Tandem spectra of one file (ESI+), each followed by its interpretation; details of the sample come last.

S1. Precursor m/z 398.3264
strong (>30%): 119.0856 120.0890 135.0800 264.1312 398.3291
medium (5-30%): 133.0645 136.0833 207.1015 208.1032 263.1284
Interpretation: Ion formula probably C23H44NO4+. Observed at 67 s.
Peaks:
119.0856 C9H11+
133.0645 C9H9O+
135.0800 C9H11O+
207.1015 C12H15O3+
398.3291 C23H44NO4+ precursor

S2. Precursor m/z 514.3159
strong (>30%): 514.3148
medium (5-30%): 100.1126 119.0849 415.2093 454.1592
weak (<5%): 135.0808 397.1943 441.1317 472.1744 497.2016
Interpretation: Low-mass fragments fit 100.1126 C6H14N+. Observed at 44 s.

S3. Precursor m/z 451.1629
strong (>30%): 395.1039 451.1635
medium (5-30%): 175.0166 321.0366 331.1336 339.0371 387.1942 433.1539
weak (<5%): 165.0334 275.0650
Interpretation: Losses from the precursor: H2O to 433.1539, C4H8 to 395.1039. Tentative formulas, best first: C21H28N2O7P+ (score 0.11, explains 88%). Observed at 52 s.

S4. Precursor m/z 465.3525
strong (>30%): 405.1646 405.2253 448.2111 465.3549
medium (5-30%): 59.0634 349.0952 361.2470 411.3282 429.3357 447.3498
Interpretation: Ion formula probably C28H49O5+. This scan alone may not settle the call. Observed at 56 s.

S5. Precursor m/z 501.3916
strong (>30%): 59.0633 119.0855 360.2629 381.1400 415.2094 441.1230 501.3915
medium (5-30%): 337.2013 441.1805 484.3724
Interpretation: Low-mass fragments fit 119.0855 C9H11+. Observed at 59 s.

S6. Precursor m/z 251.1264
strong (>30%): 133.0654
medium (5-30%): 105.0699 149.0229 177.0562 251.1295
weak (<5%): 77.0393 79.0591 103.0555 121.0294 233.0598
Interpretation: C14H19O4+; most likely C14H18O4 as [M+H]+. No structure assigned. Class: Benzene and substituted derivatives. Observed at 54 s.
Peaks:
105.0699 C8H9+
133.0654 C9H9O+
149.0229 C8H5O3+
177.0562 C10H9O3+ (loss of C4H10O)
251.1295 C14H19O4+ precursor

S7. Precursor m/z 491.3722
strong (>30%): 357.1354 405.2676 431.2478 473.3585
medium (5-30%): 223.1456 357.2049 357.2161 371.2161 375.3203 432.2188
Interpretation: Ion formula probably C30H51O5+. This scan alone may not settle the call. Observed at 68 s.

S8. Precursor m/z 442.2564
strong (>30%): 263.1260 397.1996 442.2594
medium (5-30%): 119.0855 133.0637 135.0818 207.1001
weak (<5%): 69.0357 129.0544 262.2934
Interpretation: Losses from the precursor: C2H7N to 397.1996. Low-mass fragments fit 135.0818 C9H11O+, 119.0855 C9H11+. Observed at 68 s.

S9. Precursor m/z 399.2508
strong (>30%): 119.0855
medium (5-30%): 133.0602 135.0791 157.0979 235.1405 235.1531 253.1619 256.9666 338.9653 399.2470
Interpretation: [M+H]+ of C18H39O7P, probably Tri(butoxyethyl)phosphate, CCCCOCCOP(=O)(OCCOCCCC)OCCOCCCC. This scan alone may not settle the call. Observed at 62 s.
Peaks:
119.0855 C9H11+
399.2470 C18H40O7P+ precursor
Possible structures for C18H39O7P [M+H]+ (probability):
Tri(butoxyethyl)phosphate, CCCCOCCOP(=O)(OCCOCCCC)OCCOCCCC 0.72
none of these 0.28

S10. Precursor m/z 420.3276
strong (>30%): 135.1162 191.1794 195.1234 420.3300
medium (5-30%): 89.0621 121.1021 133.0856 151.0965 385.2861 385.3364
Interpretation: C22H46NO6+; most likely C22H42O6 as [M+NH4]+. No structure assigned. Observed at 47 s.
Peaks:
121.1021 C9H13+
135.1162 C10H15+
151.0965 C6H15O4+
191.1794 C14H23+
195.1234 C8H19O5+
420.3300 C22H46NO6+ precursor

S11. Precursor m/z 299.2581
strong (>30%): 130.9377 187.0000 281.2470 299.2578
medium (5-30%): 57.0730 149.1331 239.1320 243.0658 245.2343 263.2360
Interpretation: Ion formula C18H35O3+; adduct and structure open. This scan alone may not settle the call. Observed at 59 s.

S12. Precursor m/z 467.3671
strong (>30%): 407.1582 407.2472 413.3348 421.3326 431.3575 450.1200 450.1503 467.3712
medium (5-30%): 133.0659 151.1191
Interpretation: Ion formula probably C28H51O5+. This scan alone may not settle the call. Observed at 52 s.

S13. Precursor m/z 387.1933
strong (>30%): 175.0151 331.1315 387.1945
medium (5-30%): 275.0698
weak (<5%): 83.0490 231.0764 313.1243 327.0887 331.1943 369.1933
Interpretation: Ion formula probably C19H32O6P+. Observed at 43 s.
Peaks:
175.0151 C6H8O4P+
275.0698 C11H16O6P+
331.1315 C15H24O6P+ (loss of C4H8)
387.1945 C19H32O6P+ precursor
Possible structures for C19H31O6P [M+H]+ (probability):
CC(C)(C)c1ccc(OP2(=O)OCC(CO)(CO)CO2)c(C(C)(C)C)c1 (in silico) 0.18
none of these 0.82

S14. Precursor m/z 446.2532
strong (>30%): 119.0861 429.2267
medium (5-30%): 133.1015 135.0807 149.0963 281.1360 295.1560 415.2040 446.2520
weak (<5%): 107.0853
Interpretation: Ion formula probably C25H36NO6+. This scan alone may not settle the call. Observed at 49 s.
Peaks:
119.0861 C9H11+
133.1015 C10H13+
135.0807 C9H11O+
149.0963 C10H13O+
295.1560 C16H23O5+
429.2267 C25H33O6+ (loss of NH3)
446.2520 C25H36NO6+ precursor
Possible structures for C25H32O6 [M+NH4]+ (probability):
Cc1ccc(C2OC(C(O)CO)C3OC(c4ccc(C)c(C)c4)OC(C)C3O2)cc1C 0.08
Cc1ccc(C2OC3COC(c4ccc(C(C)C)cc4)OC3C(C(O)CO)O2)cc1C 0.06
Cc1ccc(C2OCC3OC(c4ccc(C(C)C)cc4)OC(C(O)CO)C3O2)cc1C 0.03
none of these 0.83

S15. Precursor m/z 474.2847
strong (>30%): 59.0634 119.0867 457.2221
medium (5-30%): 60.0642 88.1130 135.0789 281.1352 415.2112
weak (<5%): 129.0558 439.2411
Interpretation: Low-mass fragments fit 119.0867 C9H11+, 88.1130 C5H14N+. Observed at 47 s.

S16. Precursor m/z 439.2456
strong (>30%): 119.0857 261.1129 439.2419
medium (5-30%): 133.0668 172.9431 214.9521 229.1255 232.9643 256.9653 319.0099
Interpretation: Low-mass fragments fit 119.0857 C9H11+. Observed at 60 s.

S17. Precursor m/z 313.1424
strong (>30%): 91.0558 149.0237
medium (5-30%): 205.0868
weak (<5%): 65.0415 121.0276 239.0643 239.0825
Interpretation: Likely Benzyl butyl phthalate, CCCCOC(=O)c1ccccc1C(=O)OCc1ccccc1 or a close isomer (C19H20O4, [M+H]+). Class: Benzene and substituted derivatives. Observed at 64 s.
Peaks:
149.0237 C8H5O3+
205.0868 C12H13O3+
Possible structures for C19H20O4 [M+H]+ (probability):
Benzyl butyl phthalate, CCCCOC(=O)c1ccccc1C(=O)OCc1ccccc1 0.45
none of these 0.55

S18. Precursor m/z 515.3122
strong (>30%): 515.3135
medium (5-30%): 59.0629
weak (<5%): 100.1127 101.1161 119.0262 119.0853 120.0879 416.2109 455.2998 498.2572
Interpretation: Low-mass fragments fit 119.0853 C9H11+, 100.1127 C6H14N+. Observed at 63 s.

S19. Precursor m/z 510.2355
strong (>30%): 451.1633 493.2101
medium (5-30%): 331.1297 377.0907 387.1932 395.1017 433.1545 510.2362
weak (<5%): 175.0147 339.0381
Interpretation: C22H42NO8P2+; most likely C22H38O8P2 as [M+NH4]+. No structure assigned. This scan alone may not settle the call. Observed at 48 s.
Peaks:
175.0147 C6H8O4P+
395.1017 C15H25O8P2+
433.1545 C19H31O7P2+ (loss of C3H11NO)
451.1633 C19H33O8P2+ (loss of C3H9N)
493.2101 C22H39O8P2+ (loss of NH3)
510.2362 C22H42NO8P2+ precursor

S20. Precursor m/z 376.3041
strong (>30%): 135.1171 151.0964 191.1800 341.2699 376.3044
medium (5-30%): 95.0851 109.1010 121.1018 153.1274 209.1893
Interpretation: Ion formula probably C20H42NO5+. Observed at 46 s.
Peaks:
95.0851 C7H11+
109.1010 C8H13+
121.1018 C9H13+
135.1171 C10H15+
151.0964 C6H15O4+
153.1274 C10H17O+
191.1800 C14H23+
341.2699 C20H37O4+ (loss of H2O + NH3)
376.3044 C20H42NO5+ precursor

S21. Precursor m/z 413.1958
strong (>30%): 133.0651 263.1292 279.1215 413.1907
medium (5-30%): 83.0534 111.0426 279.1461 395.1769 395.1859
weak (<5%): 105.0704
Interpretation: C24H29O6+; most likely C24H28O6 as [M+H]+. No structure assigned. Observed at 47 s.
Peaks:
105.0704 C8H9+
133.0651 C9H9O+
263.1292 C15H19O4+
279.1215 C15H19O5+
395.1859 C24H27O5+ (loss of H2O)

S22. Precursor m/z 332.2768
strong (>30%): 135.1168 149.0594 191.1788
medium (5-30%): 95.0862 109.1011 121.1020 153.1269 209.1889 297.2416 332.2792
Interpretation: C18H38NO4+; most likely C18H34O4 as [M+NH4]+. No structure assigned. Observed at 46 s.

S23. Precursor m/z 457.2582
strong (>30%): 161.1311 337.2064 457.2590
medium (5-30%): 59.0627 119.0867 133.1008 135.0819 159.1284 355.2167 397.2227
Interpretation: Ion formula probably C27H37O6+. Another ion of the same compound would help confirm this. Observed at 61 s.

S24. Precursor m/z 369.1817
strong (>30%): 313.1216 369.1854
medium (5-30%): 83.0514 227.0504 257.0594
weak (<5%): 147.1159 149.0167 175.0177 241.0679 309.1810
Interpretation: Losses from the precursor: C4H8 to 313.1216. Tentative formulas, best first: C18H29N2O4S+ (score 0.16, explains 81%). Observed at 49 s.

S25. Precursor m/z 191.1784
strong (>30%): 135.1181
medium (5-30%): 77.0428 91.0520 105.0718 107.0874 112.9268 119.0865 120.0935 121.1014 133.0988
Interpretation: Ion formula C14H23+; adduct and structure open. This scan alone may not settle the call. Observed at 52 s.
Peaks:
119.0865 C9H11+ (loss of C5H12)
120.0935 C9H12+•
121.1014 C9H13+ (loss of C5H10)
135.1181 C10H15+ (loss of C4H8)

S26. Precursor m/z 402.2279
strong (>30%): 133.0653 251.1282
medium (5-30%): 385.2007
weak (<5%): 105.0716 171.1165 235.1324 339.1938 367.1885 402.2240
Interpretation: Ion formula probably C23H32NO5+. Observed at 55 s.
Peaks:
133.0653 C9H9O+
251.1282 C14H19O4+
385.2007 C23H29O5+ (loss of NH3)
402.2240 C23H32NO5+ precursor

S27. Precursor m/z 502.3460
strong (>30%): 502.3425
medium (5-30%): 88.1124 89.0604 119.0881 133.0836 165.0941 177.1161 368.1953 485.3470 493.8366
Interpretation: Low-mass fragments fit 89.0604 C4H9O2+, 88.1124 C5H14N+. Observed at 71 s.

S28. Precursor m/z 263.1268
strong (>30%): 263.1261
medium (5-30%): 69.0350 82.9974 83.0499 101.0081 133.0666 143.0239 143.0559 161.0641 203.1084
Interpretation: Ion formula probably C15H19O4+. This scan alone may not settle the call. Observed at 72 s.

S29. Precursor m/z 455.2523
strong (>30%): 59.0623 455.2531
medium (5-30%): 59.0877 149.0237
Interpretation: Ion formula C26H35N2O5+; adduct and structure open. Another ion of the same compound would help confirm this. Observed at 70 s.

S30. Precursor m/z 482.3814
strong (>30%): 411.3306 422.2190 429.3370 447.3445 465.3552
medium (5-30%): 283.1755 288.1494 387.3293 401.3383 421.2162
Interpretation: Ion formula probably C28H52NO5+. Another ion of the same compound would help confirm this. Observed at 48 s.
Peaks:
387.3293 C26H43O2+ (loss of C2H9NO3)
429.3370 C28H45O3+ (loss of 2 H2O + NH3)
447.3445 C28H47O4+ (loss of H2O + NH3)
465.3552 C28H49O5+ (loss of NH3)

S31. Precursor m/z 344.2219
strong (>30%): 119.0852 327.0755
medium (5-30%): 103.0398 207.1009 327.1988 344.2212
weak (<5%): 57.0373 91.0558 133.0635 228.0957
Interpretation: Losses from the precursor: NH3 to 327.1988. Low-mass fragments fit 119.0852 C9H11+, 103.0398 C4H7O3+. Observed at 73 s.

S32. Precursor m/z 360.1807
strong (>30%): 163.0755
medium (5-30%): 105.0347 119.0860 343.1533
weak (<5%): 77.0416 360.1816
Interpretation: [M+NH4]+ of C20H22O5; a weak lead is Di(propylene glycol) dibenzoate, CC(COCC(C)OC(=O)c1ccccc1)OC(=O)c1ccccc1 or something close to it. Observed at 59 s.
Peaks:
105.0347 C7H5O+
119.0860 C9H11+
163.0755 C10H11O2+
343.1533 C20H23O5+ (loss of NH3)
360.1816 C20H26NO5+ precursor
Possible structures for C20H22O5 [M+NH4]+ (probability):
Di(propylene glycol) dibenzoate, CC(COCC(C)OC(=O)c1ccccc1)OC(=O)c1ccccc1 0.40
3-(3-benzoyloxypropoxy)propyl benzoate, O=C(OCCCOCCCOC(=O)c1ccccc1)c1ccccc1 0.08
2-(2-benzoyloxypropoxy)propyl benzoate, CC(COC(=O)c1ccccc1)OCC(C)OC(=O)c1ccccc1 0.04
2-(1-benzoyloxypropan-2-yloxy)propyl benzoate, CC(COC(=O)c1ccccc1)OC(C)COC(=O)c1ccccc1 0.03
none of these 0.45

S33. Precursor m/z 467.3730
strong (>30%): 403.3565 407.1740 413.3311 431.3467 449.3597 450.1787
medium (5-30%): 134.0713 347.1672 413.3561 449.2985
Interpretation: Ion formula probably C28H51O5+. This scan alone may not settle the call. Observed at 63 s.

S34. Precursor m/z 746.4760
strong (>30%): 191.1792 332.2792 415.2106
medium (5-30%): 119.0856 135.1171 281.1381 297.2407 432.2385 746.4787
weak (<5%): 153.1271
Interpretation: Low-mass fragments fit 135.1171 C10H15+, 119.0856 C9H11+. Observed at 50 s.

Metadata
Source: Homo sapiens
Clinical group: metabolic syndrome
Time: visit 3
Material: plasma
Title: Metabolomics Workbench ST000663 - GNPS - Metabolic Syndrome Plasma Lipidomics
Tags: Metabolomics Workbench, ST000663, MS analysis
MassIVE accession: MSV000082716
